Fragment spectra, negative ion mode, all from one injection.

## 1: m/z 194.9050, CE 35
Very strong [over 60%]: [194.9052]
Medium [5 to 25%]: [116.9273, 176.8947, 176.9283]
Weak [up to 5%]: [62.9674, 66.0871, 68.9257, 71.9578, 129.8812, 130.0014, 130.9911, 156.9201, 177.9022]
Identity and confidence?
Reads as inorganic or metal-containing ion. Retention time: 73 s.

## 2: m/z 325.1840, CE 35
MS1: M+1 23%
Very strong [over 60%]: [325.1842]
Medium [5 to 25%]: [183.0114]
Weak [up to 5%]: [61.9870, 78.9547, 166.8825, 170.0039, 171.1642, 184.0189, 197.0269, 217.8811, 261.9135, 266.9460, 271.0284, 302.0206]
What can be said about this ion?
Ion formula C18H29O3S-; adduct and structure open. This scan alone may not settle the call. Retention time: 74 s.

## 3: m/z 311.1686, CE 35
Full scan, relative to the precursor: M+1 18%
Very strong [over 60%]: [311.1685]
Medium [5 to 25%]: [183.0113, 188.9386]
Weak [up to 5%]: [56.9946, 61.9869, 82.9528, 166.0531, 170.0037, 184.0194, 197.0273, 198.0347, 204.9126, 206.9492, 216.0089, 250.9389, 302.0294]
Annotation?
Ion C17H27O3S-, likely [M-H]- of C17H28O3S; structure open. Retention time: 75 s.

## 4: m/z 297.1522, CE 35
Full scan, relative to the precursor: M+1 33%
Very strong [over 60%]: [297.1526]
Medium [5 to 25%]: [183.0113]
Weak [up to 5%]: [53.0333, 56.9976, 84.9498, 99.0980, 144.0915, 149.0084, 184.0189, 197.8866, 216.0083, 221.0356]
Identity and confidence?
Reads as metal adduct ion. Retention time: 76 s.

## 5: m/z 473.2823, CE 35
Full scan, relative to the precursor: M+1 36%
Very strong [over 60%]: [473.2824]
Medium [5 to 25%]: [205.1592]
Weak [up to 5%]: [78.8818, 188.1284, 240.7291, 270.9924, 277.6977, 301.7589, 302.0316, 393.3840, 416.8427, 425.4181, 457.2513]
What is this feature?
Ion formula C28H42O4P-; adduct and structure open. This scan alone may not settle the call. Retention time: 78 s.

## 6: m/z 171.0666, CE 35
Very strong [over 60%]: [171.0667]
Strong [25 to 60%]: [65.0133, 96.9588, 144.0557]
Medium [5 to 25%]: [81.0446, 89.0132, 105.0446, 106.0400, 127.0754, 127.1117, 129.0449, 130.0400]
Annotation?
Tentative composition C9H7N4-. Possibly formed in the source. Retention time: 79 s.

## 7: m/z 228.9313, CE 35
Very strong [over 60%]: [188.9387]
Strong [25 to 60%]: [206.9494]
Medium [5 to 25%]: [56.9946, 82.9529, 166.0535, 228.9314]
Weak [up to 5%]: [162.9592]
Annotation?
Reads as inorganic or metal-containing ion. Retention time: 80 s.

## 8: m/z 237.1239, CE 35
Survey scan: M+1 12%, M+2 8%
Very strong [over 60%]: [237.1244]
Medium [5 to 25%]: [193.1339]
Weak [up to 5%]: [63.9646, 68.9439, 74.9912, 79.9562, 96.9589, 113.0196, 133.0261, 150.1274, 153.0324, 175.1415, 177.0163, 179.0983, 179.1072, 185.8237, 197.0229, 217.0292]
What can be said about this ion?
Tentative composition C12H17N2O3-. Retention time: 85 s.

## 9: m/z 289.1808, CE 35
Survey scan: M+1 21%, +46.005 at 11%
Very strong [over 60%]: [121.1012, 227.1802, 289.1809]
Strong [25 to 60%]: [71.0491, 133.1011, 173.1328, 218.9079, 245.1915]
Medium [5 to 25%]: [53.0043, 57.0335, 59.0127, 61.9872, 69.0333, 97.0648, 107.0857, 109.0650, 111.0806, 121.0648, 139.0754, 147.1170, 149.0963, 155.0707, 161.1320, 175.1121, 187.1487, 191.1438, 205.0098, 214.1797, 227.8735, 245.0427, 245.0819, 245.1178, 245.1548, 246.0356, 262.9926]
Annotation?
Tentative composition C18H25O3-. This scan alone may not settle the call. Retention time: 86 s.

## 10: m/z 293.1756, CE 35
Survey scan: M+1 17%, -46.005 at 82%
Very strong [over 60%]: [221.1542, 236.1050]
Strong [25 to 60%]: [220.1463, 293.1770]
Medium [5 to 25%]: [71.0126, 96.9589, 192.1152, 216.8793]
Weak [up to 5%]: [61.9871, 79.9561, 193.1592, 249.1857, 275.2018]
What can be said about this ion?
Ion formula C17H25O4-; adduct and structure open. This scan alone may not settle the call. Retention time: 86 s.

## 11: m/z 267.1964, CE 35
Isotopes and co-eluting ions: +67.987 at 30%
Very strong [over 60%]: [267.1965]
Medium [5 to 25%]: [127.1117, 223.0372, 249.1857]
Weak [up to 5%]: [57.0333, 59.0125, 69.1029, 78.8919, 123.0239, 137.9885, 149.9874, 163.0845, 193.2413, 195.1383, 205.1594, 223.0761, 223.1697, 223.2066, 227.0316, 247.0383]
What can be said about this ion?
Ion formula C16H27O3-; adduct and structure open. Retention time: 87 s.

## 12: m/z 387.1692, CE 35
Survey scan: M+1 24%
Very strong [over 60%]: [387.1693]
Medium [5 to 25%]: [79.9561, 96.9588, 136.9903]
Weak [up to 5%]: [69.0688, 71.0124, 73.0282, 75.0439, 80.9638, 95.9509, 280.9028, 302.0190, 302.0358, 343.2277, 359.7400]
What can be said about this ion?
Ion C15H31O9S-, likely [M-H]- of C15H32O9S; structure open. Retention time: 87 s.

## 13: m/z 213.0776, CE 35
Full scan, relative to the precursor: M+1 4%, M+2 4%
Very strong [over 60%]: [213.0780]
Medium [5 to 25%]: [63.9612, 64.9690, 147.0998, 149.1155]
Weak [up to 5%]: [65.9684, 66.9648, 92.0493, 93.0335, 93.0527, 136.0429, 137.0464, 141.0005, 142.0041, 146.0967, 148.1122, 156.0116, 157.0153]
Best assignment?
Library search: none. No formula scored well. Precursor loses C4H8 to 157.0153. Fragments with one fitting formula: 157.0153 C6H5O5-. Retention time: 88 s.

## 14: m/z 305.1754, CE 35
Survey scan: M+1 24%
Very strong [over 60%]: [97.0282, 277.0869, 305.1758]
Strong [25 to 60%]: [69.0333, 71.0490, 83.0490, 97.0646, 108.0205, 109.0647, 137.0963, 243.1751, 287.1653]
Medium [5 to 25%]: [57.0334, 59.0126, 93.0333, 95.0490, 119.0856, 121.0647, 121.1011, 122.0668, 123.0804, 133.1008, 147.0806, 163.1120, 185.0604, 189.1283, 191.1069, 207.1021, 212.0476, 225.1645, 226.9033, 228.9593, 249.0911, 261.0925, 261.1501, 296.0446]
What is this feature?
Tentative composition C18H25O4-. Retention time: 90 s.

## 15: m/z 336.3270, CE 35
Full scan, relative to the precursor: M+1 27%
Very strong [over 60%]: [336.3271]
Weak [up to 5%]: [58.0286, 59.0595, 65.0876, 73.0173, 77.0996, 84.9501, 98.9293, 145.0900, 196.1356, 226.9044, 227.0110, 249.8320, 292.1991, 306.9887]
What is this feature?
Tentative composition C22H42NO-. This scan alone may not settle the call. Retention time: 90 s.

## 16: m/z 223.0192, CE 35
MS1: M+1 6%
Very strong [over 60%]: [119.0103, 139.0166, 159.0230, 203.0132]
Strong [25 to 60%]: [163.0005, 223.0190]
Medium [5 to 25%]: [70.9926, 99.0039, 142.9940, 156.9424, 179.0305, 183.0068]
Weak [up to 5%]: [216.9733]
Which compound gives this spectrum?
Tentative composition C6H5F6O2-. Retention time: 91 s.

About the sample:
Mass spectrometer: Q Exactive
This injection: setting: Puget Sound seawater, 8 m depth, summer; latitude and longitude as deposited: 48.15 N, 123.01 W; time: 12 hours; dose: 90 nM; method: HILIC negative mode DDA; treatment: 13C7,15N-labelled homarine; material: marine particulate matter on filter
Title: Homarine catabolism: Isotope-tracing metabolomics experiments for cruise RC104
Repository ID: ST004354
